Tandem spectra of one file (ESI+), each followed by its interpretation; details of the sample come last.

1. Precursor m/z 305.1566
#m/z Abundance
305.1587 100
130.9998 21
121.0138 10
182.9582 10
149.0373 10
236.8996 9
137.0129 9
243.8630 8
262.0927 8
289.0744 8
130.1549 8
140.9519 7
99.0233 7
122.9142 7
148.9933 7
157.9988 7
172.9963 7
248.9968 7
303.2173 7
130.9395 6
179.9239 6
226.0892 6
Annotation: Composition C12H26NaO7+; not identified further. This ion alone may not settle the call. Retention time: 3.4 min.

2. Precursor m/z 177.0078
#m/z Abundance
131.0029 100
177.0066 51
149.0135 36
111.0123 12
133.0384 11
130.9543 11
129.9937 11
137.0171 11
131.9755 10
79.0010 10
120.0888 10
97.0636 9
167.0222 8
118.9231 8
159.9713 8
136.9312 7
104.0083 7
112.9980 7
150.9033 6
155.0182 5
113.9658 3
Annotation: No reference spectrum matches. No confident formula. Neutral losses: CO to 149.0135, CH2O2 to 131.0029. Retention time: 3.5 min.

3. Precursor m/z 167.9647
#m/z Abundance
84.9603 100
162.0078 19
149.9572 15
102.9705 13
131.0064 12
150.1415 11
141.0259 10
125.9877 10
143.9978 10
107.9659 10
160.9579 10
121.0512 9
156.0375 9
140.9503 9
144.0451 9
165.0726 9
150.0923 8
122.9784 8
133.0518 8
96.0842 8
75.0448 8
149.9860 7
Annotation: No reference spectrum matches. No confident formula. Retention time: 3.5 min.

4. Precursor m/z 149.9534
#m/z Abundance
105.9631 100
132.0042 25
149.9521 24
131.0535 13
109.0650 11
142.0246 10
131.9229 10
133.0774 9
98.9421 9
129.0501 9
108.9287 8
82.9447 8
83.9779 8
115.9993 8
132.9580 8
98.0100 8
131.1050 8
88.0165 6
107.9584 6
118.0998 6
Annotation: Reads as inorganic or metal-containing ion. A better scan would help confirm this. (p = 0.67). Retention time: 3.6 min.

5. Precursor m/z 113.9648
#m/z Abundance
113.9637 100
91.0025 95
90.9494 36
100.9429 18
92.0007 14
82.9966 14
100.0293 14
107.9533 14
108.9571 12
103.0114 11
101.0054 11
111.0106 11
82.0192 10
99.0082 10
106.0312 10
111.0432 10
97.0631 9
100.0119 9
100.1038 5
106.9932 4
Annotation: Reads as inorganic or metal-containing ion. A better scan would help confirm this. (p = 0.74). Retention time: 3.6 min.

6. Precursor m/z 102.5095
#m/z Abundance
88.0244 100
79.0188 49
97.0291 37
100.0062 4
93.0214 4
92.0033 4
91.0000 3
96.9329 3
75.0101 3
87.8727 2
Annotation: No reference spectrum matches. No confident formula. Retention time: 3.8 min.

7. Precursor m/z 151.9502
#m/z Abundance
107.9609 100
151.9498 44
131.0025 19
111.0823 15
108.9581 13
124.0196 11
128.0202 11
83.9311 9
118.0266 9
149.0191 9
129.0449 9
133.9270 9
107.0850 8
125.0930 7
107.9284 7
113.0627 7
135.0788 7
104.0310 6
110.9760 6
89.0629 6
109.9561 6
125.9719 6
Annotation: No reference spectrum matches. No confident formula. Neutral losses: CO2 to 107.9609. Retention time: 3.8 min.

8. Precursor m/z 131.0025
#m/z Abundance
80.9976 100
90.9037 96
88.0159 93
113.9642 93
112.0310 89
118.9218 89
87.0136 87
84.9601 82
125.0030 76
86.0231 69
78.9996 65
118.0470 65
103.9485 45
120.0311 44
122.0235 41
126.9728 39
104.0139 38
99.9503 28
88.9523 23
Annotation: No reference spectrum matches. No confident formula. Neutral losses: CO2 to 87.0136, C2H6O to 84.9601. Retention time: 3.8 min.

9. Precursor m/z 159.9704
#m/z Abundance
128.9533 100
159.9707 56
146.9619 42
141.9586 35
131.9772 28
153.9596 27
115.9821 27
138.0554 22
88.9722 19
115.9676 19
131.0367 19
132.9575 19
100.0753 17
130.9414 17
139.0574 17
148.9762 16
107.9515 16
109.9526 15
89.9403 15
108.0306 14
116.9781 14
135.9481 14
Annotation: Reads as inorganic or metal-containing ion. (p = 0.65). Retention time: 3.8 min.

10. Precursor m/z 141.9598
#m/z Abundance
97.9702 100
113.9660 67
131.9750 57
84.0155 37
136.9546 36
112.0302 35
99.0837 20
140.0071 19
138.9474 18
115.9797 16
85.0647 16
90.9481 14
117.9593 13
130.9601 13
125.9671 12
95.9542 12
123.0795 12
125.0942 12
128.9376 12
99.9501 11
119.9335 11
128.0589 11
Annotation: Reads as inorganic or metal-containing ion. (p = 0.65). Retention time: 3.8 min.

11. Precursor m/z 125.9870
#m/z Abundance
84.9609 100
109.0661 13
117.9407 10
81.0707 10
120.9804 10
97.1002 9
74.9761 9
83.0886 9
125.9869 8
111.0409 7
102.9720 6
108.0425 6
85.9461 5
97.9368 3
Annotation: Reads as inorganic or metal-containing ion. (p = 0.80). Retention time: 3.9 min.

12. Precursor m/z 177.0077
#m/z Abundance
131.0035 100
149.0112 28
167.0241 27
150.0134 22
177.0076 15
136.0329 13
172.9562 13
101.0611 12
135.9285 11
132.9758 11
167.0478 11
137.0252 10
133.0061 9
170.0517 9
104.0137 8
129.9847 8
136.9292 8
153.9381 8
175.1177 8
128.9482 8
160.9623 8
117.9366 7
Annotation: Reads as metal adduct ion. A better scan would help confirm this. (p = 0.95). Retention time: 4.0 min.

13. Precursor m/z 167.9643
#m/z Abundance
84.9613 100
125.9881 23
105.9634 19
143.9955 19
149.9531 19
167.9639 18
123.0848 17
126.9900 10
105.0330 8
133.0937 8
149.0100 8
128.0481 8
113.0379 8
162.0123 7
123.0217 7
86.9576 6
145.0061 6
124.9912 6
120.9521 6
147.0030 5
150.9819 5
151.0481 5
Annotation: Reads as inorganic or metal-containing ion. A better scan would help confirm this. (p = 0.78). Retention time: 4.1 min.

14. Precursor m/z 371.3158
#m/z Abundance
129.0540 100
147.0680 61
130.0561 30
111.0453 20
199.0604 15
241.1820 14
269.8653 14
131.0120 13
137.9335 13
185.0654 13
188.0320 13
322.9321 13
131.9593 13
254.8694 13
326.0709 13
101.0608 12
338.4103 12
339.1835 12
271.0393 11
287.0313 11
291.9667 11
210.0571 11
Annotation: Ion formula probably C22H43O4+. Much of the strong signal is not assigned to this ion. Retention time: 4.1 min.

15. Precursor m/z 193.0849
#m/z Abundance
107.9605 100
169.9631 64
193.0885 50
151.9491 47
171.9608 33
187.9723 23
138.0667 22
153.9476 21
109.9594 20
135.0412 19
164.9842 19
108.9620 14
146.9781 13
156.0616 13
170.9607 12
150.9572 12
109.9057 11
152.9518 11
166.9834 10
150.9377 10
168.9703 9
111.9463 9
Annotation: Reads as inorganic or metal-containing ion. A better scan would help confirm this. (p = 0.78). Retention time: 4.1 min.

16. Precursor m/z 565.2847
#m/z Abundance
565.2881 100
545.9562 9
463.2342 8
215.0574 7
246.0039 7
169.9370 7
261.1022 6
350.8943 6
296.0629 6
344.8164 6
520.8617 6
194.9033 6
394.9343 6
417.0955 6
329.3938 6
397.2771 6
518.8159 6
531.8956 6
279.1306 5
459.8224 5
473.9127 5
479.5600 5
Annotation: Ion formula probably C24H46NaO13+. This ion alone may not settle the call. Retention time: 4.1 min.

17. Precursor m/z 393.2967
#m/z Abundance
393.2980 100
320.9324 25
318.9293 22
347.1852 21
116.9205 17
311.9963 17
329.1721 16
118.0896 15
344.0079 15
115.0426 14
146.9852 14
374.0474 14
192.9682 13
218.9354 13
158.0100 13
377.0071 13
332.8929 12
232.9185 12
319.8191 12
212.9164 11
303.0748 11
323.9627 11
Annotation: Ion formula probably C22H42NaO4+. This ion alone may not settle the call. Much of the strong signal is not assigned to this ion. Retention time: 4.1 min.

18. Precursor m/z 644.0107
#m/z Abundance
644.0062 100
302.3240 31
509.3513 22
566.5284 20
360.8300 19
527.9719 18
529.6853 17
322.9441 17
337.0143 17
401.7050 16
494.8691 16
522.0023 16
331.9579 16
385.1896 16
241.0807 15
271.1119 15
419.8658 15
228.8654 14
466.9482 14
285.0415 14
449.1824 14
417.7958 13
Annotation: Reads as inorganic or metal-containing ion. (p = 0.65). Retention time: 4.2 min.

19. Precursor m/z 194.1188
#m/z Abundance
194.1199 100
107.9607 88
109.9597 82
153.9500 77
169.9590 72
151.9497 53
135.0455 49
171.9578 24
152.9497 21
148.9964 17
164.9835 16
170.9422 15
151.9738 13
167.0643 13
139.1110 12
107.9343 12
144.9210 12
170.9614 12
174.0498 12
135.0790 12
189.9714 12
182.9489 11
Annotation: Reads as inorganic or metal-containing ion. (p = 0.80). Retention time: 4.3 min.

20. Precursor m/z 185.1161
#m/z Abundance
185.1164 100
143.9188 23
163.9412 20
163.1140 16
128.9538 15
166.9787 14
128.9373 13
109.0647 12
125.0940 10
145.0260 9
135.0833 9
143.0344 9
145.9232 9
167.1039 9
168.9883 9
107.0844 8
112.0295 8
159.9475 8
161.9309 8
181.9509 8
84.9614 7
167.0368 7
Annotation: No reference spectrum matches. No confident formula. Retention time: 4.4 min.

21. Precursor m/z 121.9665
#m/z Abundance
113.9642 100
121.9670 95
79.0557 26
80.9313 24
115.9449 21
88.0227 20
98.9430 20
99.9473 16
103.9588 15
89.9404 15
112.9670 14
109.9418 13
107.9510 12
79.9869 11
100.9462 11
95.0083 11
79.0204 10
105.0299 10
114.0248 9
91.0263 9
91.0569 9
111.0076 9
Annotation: Reads as inorganic or metal-containing ion. (p = 0.65). Retention time: 4.4 min.

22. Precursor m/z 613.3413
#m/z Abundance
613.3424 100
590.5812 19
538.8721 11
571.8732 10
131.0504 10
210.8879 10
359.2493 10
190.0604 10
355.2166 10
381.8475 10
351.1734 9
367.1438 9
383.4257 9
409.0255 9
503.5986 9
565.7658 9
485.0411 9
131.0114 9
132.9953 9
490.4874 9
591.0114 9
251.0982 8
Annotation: Composition C26H54NaO14+; not identified further. This ion alone may not settle the call. Retention time: 4.4 min.

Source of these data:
Organism or sample type: Mus musculus
MS platform: maXis 4G
Study design: Plasma from portal vein and peripheral blood of germ-free and specific-pathogen-free mice was profiled to see how the gut microbiota shapes circulating metabolites such as bile acids. Each sample was run undiluted and at 10x dilution.
Setting: specific-pathogen-free
Extract: methanol
Material: portal vein blood plasma
Dose: 10x dilution
Project: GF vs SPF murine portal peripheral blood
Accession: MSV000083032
